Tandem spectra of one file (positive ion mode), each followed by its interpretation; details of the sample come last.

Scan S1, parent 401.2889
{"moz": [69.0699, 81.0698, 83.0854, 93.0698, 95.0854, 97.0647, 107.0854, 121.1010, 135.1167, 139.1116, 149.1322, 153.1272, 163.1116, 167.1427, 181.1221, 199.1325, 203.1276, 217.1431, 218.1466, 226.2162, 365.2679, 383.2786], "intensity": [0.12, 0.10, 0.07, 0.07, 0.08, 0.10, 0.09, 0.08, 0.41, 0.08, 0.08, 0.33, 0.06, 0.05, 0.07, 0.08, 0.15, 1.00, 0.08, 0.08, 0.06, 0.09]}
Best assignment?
Ion C22H41O6+, likely [M+H]+ of C22H40O6; structure open. This scan alone may not settle the call. Estimated probability 0.76. Observed at 401 s.
Peak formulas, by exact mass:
- 383.2786: C22H39O5+ (loss of H2O)
- 365.2679: C22H37O4+ (loss of 2 H2O)
- 217.1431: C11H21O4+ (loss of C11H20O2)
- 203.1276: C10H19O4+ (loss of C12H22O2)
- 199.1325: C11H19O3+
- 181.1221: C11H17O2+
- 167.1427: C11H19O+
- 163.1116: C11H15O+
- 153.1272: C10H17O+
- 149.1322: C11H17+
- 139.1116: C9H15O+
- 135.1167: C10H15+
- 121.1010: C9H13+
- 107.0854: C8H11+
- 97.0647: C6H9O+
- 95.0854: C7H11+
- 93.0698: C7H9+
- 83.0854: C6H11+
- 81.0698: C6H9+
- 69.0699: C5H9+

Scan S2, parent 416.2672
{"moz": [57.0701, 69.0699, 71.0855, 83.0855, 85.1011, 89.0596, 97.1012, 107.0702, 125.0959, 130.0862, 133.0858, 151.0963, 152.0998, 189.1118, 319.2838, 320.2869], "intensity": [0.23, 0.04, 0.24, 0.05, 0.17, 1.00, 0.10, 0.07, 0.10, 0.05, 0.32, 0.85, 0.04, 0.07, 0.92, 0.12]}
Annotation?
Tentatively 2-[2-(2-dodecoxyethoxy)ethoxy]ethyl hydrogen sulfate, CCCCCCCCCCCCOCCOCCOCCOS(=O)(=O)O or a related isomer (C18H38O7S, [M+NH4]+). Estimated probability 0.58. Observed at 399 s.
Structure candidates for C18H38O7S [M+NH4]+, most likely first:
- 0.58 2-[2-(2-dodecoxyethoxy)ethoxy]ethyl hydrogen sulfate, CCCCCCCCCCCCOCCOCCOCCOS(=O)(=O)O
- 0.42 none of these
Peak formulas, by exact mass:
- 319.2838: C18H39O4+ (loss of H3NO3S)
- 189.1118: C9H17O4+
- 151.0963: C6H15O4+
- 133.0858: C6H13O3+
- 125.0959: C8H13O+
- 107.0702: C4H11O3+
- 97.1012: C7H13+
- 89.0596: C4H9O2+
- 85.1011: C6H13+
- 83.0855: C6H11+
- 71.0855: C5H11+
- 69.0699: C5H9+
- 57.0701: C4H9+

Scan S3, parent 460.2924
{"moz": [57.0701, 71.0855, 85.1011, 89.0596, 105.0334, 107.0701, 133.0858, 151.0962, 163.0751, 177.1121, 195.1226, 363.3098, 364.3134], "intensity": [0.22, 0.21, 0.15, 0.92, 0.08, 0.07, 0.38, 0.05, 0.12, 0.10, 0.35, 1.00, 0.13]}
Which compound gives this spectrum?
Tentatively CCCCCCCCCCCCOCCOCCOCCOCCOS(=O)(=O)O or a related isomer (C20H42O8S, [M+NH4]+). Estimated probability 0.56. Observed at 402 s.
Structure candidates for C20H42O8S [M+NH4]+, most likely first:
- 0.56 CCCCCCCCCCCCOCCOCCOCCOCCOS(=O)(=O)O
- 0.44 none of these
Peak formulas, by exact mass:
- 363.3098: C20H43O5+ (loss of H3NO3S)
- 195.1226: C8H19O5+
- 177.1121: C8H17O4+
- 163.0751: C10H11O2+
- 151.0962: C6H15O4+
- 133.0858: C6H13O3+
- 107.0701: C4H11O3+
- 105.0334: C7H5O+
- 89.0596: C4H9O2+
- 85.1011: C6H13+
- 71.0855: C5H11+
- 57.0701: C4H9+

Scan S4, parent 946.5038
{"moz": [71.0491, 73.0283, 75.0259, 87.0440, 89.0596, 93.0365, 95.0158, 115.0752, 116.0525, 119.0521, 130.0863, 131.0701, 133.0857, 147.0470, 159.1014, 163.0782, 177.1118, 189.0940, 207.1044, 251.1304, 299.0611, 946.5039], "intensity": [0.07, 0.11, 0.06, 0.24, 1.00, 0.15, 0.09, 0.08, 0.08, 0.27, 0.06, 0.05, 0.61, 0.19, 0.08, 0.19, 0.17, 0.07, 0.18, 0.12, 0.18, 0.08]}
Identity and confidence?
Low-mass fragments fit 159.1014 C8H15O3+, 133.0857 C6H13O3+, 131.0701 C6H11O3+, 130.0863 C6H12NO2+, 115.0752 C6H11O2+, 89.0596 C4H9O2+, 87.0440 C4H7O2+, 73.0283 C3H5O2+, 71.0491 C4H7O+. Possible markers: 133.0857 (polyethylene glycol unit), 89.0596 (polyethylene glycol unit). Observed at 398 s.

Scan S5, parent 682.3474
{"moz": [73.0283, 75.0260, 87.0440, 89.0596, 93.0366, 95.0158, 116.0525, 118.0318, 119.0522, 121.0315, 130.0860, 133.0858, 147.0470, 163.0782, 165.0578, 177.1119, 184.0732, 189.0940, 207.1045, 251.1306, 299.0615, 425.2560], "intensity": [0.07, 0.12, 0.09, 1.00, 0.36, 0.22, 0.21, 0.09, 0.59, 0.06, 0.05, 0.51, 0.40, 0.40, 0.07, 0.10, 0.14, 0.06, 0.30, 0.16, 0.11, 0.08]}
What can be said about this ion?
Low-mass fragments fit 133.0858 C6H13O3+, 130.0860 C6H12NO2+, 89.0596 C4H9O2+, 87.0440 C4H7O2+, 73.0283 C3H5O2+. Possible markers: 133.0858 (polyethylene glycol unit), 89.0596 (polyethylene glycol unit). Observed at 401 s.

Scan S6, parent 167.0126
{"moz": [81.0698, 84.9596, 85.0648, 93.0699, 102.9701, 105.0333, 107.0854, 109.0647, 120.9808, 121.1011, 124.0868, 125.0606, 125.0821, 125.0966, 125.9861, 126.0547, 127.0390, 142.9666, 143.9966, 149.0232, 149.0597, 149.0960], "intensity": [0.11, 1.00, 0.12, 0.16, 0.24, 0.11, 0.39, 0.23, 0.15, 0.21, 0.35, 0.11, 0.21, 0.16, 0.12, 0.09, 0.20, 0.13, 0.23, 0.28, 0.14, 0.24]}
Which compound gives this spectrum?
Probably not a sample metabolite as such: calcium adduct ion, CaC5H7N2O2+. This scan alone may not settle the call. Estimated probability 0.87. Observed at 399 s.

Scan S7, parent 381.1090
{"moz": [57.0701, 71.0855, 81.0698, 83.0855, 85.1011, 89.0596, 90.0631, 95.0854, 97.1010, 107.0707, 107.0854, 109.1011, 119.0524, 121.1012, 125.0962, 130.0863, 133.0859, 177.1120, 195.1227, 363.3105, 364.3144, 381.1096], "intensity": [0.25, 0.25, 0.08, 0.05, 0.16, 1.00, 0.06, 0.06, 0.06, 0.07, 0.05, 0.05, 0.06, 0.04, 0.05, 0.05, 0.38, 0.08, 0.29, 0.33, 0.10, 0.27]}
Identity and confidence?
Low-mass fragments fit 133.0859 C6H13O3+, 109.1011 C8H13+, 107.0707 C4H11O3+, 97.1010 C7H13+, 95.0854 C7H11+, 89.0596 C4H9O2+, 85.1011 C6H13+, 81.0698 C6H9+, 71.0855 C5H11+, 57.0701 C4H9+. Possible markers: 133.0859 (polyethylene glycol unit), 89.0596 (polyethylene glycol unit). Observed at 401 s.

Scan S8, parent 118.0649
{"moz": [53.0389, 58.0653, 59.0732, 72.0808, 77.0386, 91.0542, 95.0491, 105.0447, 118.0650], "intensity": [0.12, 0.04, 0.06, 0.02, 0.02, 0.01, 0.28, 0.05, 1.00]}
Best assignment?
Ion formula probably C8H8N+. Observed at 403 s.

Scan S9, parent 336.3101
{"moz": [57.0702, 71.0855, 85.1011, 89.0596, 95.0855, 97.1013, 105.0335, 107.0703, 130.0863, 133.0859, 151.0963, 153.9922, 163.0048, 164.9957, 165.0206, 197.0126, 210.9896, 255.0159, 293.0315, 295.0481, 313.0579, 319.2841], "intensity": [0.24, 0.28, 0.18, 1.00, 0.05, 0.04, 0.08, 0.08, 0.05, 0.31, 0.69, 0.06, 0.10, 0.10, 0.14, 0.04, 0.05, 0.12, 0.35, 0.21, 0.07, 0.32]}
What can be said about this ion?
Tentatively Triethylene Glycol Monododecyl Ether, CCCCCCCCCCCCOCCOCCOCCO or a related isomer (C18H38O4, [M+NH4]+). Estimated probability 0.61. Observed at 402 s.
Structure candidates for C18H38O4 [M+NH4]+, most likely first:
- 0.61 Triethylene Glycol Monododecyl Ether, CCCCCCCCCCCCOCCOCCOCCO
- 0.39 none of these
Peak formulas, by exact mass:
- 319.2841: C18H39O4+ (loss of NH3)
- 151.0963: C6H15O4+ (loss of C12H27N)
- 107.0703: C4H11O3+
- 97.1013: C7H13+
- 95.0855: C7H11+
- 85.1011: C6H13+
- 71.0855: C5H11+
- 57.0702: C4H9+

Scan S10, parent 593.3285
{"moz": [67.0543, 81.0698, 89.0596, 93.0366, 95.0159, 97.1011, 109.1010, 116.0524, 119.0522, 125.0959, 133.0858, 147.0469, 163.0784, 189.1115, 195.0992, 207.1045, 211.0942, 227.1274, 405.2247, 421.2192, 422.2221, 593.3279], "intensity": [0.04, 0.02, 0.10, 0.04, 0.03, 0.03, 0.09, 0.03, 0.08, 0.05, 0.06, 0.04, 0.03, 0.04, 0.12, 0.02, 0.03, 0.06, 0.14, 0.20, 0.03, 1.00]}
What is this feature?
Ion formula probably C30H50NaO10+. Observed at 400 s.
Peak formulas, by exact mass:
- 593.3279: C30H50NaO10+ precursor
- 421.2192: C21H34NaO7+ (loss of C9H16O3)
- 405.2247: C21H34NaO6+ (loss of C9H16O4)
- 227.1274: C12H19O4+
- 211.0942: C9H16NaO4+
- 195.0992: C9H16NaO3+
- 189.1115: C9H17O4+
- 133.0858: C6H13O3+
- 125.0959: C8H13O+
- 109.1010: C8H13+
- 97.1011: C7H13+
- 89.0596: C4H9O2+
- 81.0698: C6H9+
- 67.0543: C5H7+

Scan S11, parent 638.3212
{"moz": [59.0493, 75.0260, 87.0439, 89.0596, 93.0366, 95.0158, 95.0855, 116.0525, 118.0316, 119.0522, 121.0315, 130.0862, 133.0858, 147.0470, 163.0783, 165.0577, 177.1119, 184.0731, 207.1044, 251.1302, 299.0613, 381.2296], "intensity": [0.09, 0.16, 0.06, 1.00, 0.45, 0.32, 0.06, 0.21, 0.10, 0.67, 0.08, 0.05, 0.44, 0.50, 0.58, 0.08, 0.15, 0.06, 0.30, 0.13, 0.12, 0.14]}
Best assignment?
Low-mass fragments fit 133.0858 C6H13O3+, 130.0862 C6H12NO2+, 95.0855 C7H11+, 89.0596 C4H9O2+, 87.0439 C4H7O2+, 59.0493 C3H7O+. Possible markers: 133.0858 (polyethylene glycol unit), 89.0596 (polyethylene glycol unit). Observed at 402 s.

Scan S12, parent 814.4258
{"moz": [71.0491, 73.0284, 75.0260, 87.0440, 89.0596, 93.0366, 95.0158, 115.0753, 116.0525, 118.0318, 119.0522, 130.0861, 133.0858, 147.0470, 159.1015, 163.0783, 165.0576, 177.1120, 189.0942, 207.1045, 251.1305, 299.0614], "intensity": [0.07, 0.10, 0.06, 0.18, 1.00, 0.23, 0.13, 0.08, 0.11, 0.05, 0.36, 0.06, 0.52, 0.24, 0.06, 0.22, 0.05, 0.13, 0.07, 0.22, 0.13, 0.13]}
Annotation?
Low-mass fragments fit 159.1015 C8H15O3+, 133.0858 C6H13O3+, 130.0861 C6H12NO2+, 115.0753 C6H11O2+, 89.0596 C4H9O2+, 87.0440 C4H7O2+, 73.0284 C3H5O2+, 71.0491 C4H7O+. Possible markers: 133.0858 (polyethylene glycol unit), 89.0596 (polyethylene glycol unit). Observed at 400 s.

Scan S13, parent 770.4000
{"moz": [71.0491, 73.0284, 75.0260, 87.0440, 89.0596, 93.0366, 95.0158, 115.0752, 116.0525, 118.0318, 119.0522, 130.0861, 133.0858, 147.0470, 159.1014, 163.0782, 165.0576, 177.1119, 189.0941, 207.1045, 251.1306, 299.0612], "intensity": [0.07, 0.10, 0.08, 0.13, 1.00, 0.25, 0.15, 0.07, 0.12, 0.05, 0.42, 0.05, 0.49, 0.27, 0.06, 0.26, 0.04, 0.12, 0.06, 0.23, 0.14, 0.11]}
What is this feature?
Low-mass fragments fit 159.1014 C8H15O3+, 133.0858 C6H13O3+, 130.0861 C6H12NO2+, 115.0752 C6H11O2+, 89.0596 C4H9O2+, 87.0440 C4H7O2+, 73.0284 C3H5O2+, 71.0491 C4H7O+. Possible markers: 133.0858 (polyethylene glycol unit), 89.0596 (polyethylene glycol unit). Observed at 400 s.

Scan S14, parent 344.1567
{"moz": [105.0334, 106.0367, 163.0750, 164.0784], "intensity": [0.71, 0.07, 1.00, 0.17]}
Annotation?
[M+H]+ of C20H22O5; best candidate, uncertain: Di(propylene glycol) dibenzoate, CC(COCC(C)OC(=O)c1ccccc1)OC(=O)c1ccccc1. The selected precursor is its M+1 isotope peak. Estimated probability 0.55. Observed at 403 s.

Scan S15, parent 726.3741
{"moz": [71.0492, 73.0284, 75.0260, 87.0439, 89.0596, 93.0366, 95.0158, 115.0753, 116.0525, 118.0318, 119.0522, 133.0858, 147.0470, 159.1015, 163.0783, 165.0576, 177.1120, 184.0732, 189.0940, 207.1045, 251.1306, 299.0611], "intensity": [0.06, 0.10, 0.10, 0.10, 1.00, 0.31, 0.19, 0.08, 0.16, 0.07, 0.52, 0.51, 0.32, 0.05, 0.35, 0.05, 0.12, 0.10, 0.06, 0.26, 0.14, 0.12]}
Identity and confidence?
Low-mass fragments fit 159.1015 C8H15O3+, 133.0858 C6H13O3+, 115.0753 C6H11O2+, 89.0596 C4H9O2+, 87.0439 C4H7O2+, 73.0284 C3H5O2+, 71.0492 C4H7O+. Possible markers: 133.0858 (polyethylene glycol unit), 89.0596 (polyethylene glycol unit). Ranked ion formulas (unconfirmed): C33H60NO14S+ 0.11. Observed at 401 s.

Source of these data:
Source given for the study: built environment
MS platform: Q Exactive
Run details: setting: research building; extract: 50% ethanol; material: metal surface swab; method: C18 positive ESI Q Exactive Plus; surface location: door_handle_lab
Dataset: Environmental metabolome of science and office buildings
Keywords: built environment
